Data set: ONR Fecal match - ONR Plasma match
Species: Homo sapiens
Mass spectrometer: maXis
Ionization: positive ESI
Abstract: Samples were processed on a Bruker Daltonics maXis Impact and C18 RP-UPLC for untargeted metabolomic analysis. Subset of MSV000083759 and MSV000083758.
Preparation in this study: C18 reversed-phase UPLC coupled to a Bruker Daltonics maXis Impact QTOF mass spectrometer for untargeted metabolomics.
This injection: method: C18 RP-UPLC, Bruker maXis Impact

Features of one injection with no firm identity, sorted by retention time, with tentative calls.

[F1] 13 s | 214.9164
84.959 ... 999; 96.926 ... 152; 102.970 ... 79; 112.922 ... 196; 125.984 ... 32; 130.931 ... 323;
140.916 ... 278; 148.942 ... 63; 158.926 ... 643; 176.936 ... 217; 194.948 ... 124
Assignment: Likely inorganic or metal-containing ion. Estimated probability 0.80.

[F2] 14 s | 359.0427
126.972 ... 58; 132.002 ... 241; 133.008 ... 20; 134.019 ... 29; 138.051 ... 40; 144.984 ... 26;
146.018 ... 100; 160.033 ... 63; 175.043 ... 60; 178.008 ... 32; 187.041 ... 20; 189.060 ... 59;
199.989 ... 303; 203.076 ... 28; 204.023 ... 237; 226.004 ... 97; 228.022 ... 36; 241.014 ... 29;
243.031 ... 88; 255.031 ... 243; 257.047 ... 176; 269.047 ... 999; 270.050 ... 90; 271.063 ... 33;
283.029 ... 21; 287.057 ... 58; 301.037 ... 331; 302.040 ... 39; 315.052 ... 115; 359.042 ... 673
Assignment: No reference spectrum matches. Ranked ion formulas (unconfirmed): C15H11N4O5S+, score 0.11. Mass differences fit CO2 to 315.052.

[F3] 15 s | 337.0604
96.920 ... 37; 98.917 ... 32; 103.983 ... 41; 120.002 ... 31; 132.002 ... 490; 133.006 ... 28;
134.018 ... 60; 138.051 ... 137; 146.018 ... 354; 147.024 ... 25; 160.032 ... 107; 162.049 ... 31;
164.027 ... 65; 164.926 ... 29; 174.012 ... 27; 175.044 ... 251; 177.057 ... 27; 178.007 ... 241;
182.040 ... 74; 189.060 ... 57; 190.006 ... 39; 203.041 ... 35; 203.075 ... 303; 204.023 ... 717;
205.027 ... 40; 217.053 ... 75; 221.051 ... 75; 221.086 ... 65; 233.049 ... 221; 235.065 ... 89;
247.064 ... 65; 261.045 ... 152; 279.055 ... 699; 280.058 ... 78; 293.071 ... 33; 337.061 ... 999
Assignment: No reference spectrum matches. Ranked ion formulas (unconfirmed): C13H13N4O5S+, score 0.08.

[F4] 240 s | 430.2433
81.069 ... 52 "C6H9+"; 99.044 ... 33; 102.090 ... 88 "C5H12NO+"; 115.038 ... 128 "C5H7O3+"; 123.115 ... 124 "C9H15+"; 124.115 ... 29;
144.061 ... 31; 159.064 ... 331 "C7H11O4+"; 176.087 ... 32; 216.122 ... 999 "C10H18NO4+"; 217.127 ... 93; 218.126 ... 37;
242.138 ... 54 "C12H20NO4+"; 430.245 ... 65
Assignment: Likely COC(=O)CCC(=O)OCCN1C(C)(C)CC(OC(=O)CCC(=O)OC)CC1(C)C (C21H35NO8, [M+H]+). Likely class: Carboxylic acids and derivatives. Estimated probability 0.78.
Ranked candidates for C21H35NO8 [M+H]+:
- COC(=O)CCC(=O)OCCN1C(C)(C)CC(OC(=O)CCC(=O)OC)CC1(C)C (0.78)
- something else (0.22)

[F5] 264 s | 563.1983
199.025 ... 38; 389.228 ... 107; 527.222 ... 101 "C27H36NaO9+"; 563.202 ... 999 "C27H37ClNaO9+ precursor"
Assignment: Ion formula probably C27H37ClNaO9+. Estimated probability 0.55.

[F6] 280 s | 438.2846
80.947 ... 49; 233.071 ... 47; 246.219 ... 50 "C17H28N+"; 274.216 ... 742 "C18H28NO+"; 275.219 ... 117; 287.137 ... 46;
292.224 ... 83 "C18H30NO2+"; 438.285 ... 999 "C24H40NO6+ precursor"
Assignment: Ion formula probably C24H40NO6+. Estimated probability 0.57.

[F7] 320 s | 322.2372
122.058 ... 52 "C7H8NO+"; 123.066 ... 46; 136.073 ... 70 "C8H10NO+"; 137.080 ... 20; 150.090 ... 26 "C9H12NO+"; 178.123 ... 21;
179.129 ... 84; 180.134 ... 14; 192.139 ... 59; 206.153 ... 24 "C13H20NO+"; 262.215 ... 103 "C17H28NO+"; 263.220 ... 17;
290.211 ... 538 "C18H28NO2+"; 291.214 ... 112; 322.237 ... 999 "C19H32NO3+ precursor"
Assignment: [M+H]+ of C19H31NO3; a weak lead is methyl 12-(5-hydroxy-6-methyl-2-pyridinyl)dodecanoate, COC(=O)CCCCCCCCCCCc1ccc(O)c(C)n1 or something close to it. Estimated probability 0.50.
Ranked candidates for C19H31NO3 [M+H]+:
- methyl 12-(5-hydroxy-6-methyl-2-pyridinyl)dodecanoate, COC(=O)CCCCCCCCCCCc1ccc(O)c(C)n1 (0.27)
- something else (0.73)

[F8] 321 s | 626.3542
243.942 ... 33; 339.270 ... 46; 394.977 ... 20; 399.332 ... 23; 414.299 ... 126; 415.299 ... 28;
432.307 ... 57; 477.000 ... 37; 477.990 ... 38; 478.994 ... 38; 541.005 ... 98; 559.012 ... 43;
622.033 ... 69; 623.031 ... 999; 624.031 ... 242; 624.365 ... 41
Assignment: Likely formula C32H51NO11 ([M+H]+, ion C32H52NO11+). Some main peaks are unassigned, so the spectrum may be mixed.

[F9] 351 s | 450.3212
105.068 ... 76 "C8H9+"; 107.082 ... 76; 109.101 ... 146 "C8H13+"; 119.083 ... 99 "C9H11+"; 121.098 ... 119; 133.100 ... 129 "C10H13+";
135.115 ... 192 "C10H15+"; 145.098 ... 87 "C11H13+"; 147.116 ... 88 "C11H15+"; 149.131 ... 173 "C11H17+"; 158.079 ... 286 "C7H12NO3+"; 159.114 ... 114 "C12H15+";
161.131 ... 204 "C12H17+"; 163.149 ... 76; 175.146 ... 271 "C13H19+"; 177.126 ... 139 "C12H17O+"; 185.131 ... 101 "C14H17+"; 189.125 ... 89 "C13H17O+";
189.160 ... 99 "C14H21+"; 201.162 ... 442 "C15H21+"; 202.166 ... 81; 211.145 ... 105 "C16H19+"; 213.162 ... 97 "C16H21+"; 215.177 ... 253 "C16H23+";
229.157 ... 147 "C16H21O+"; 229.192 ... 165 "C17H25+"; 238.143 ... 98 "C13H20NO3+"; 239.179 ... 73 "C18H23+"; 297.260 ... 85; 306.206 ... 78 "C18H28NO3+";
321.257 ... 469; 322.260 ... 169; 339.266 ... 821 "C24H35O+"; 340.271 ... 209; 414.299 ... 999 "C26H40NO3+"; 415.302 ... 383
Assignment: Likely Glycoursodeoxycholic acid, CC(CCC(=O)NCC(=O)O)C1CCC2C3C(O)CC4CC(O)CCC4(C)C3CCC12C (C26H43NO5, [M+H]+). Likely class: Steroids and steroid derivatives. Estimated probability 0.82.
Ranked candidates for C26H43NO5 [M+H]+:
- Glycoursodeoxycholic acid, CC(CCC(=O)NCC(=O)O)C1CCC2C3C(O)CC4CC(O)CCC4(C)C3CCC12C (0.82)
- glycodeoxycholic acid, CC(CCC(=O)NCC(=O)O)C1CCC2C3CCC4CC(O)CCC4(C)C3CC(O)C12C (0.03)
- something else (0.15)

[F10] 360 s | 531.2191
309.184 ... 253 "C21H25O2+"; 310.191 ... 59; 355.187 ... 791; 356.187 ... 176; 485.211 ... 78 "C25H34NaO8+"; 529.093 ... 59;
531.219 ... 999 "C26H36NaO10+ precursor"
Assignment: Likely formula C26H36O10 ([M+Na]+, ion C26H36NaO10+). A better scan would help confirm this. Estimated probability 0.84.

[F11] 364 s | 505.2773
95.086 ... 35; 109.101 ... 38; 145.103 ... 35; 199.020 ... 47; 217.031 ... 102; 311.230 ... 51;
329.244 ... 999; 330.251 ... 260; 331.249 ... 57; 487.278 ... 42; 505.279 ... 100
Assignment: Likely formula C26H42O8 ([M+Na]+, ion C26H42NaO8+). Estimated probability 0.90.

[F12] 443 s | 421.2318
141.087 ... 52 "C6H14NaO2+"; 146.982 ... 499; 203.045 ... 132; 221.054 ... 450; 285.108 ... 55 "C10H22O7P+"; 321.144 ... 612 "C12H27NaO6P+";
322.148 ... 194; 419.183 ... 999; 421.232 ... 953 "C18H39NaO7P+ precursor"
Assignment: Likely formula C18H39O7P ([M+Na]+, ion C18H39NaO7P+). Likely class: Organic phosphoric acids and derivatives. Estimated probability 0.94.
Ranked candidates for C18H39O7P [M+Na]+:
- Tri(butoxyethyl)phosphate, CCCCOCCOP(=O)(OCCOCCCC)OCCOCCCC (0.16)
- something else (0.84)

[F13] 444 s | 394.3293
95.083 ... 54 "C7H11+"; 119.084 ... 71 "C9H11+"; 293.179 ... 54; 353.197 ... 61; 394.331 ... 999 "C24H44NO3+ precursor"
Assignment: Ion formula probably C24H44NO3+. Estimated probability 0.65.

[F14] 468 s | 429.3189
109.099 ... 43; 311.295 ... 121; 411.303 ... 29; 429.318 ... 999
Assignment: Ion formula probably C24H45O6+.

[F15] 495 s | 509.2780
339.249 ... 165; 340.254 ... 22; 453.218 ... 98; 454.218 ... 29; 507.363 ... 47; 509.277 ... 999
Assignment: Ion formula probably C29H43NaO4P+. This ion alone may not settle the call.

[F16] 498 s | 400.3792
311.294 ... 999 "C20H39O2+"; 312.298 ... 177; 313.303 ... 41; 400.378 ... 89 "C24H50NO3+ precursor"
Assignment: Ion formula probably C24H50NO3+. Estimated probability 0.86.
Ranked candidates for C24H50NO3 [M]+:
- 2-hydroxyethyl-dimethyl-(2-octadecanoyloxyethyl)azanium, CCCCCCCCCCCCCCCCCC(=O)OCC[N+](C)(C)CCO (0.45)
- something else (0.55)
